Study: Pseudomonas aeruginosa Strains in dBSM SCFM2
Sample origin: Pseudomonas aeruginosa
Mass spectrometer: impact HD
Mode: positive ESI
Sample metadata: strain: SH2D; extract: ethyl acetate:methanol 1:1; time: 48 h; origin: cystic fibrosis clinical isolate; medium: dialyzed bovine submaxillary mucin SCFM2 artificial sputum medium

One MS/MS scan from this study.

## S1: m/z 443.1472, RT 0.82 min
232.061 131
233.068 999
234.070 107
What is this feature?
[2M+Na]+ of C13H10N2O, probably Pyocyanin, C[n+]1c2ccccc2nc2c([O-])cccc21. This ion alone may not settle the call. Estimated probability 0.84.
Peaks: 232.061 = C13H9N2NaO+• | 233.068 = C13H10N2NaO+
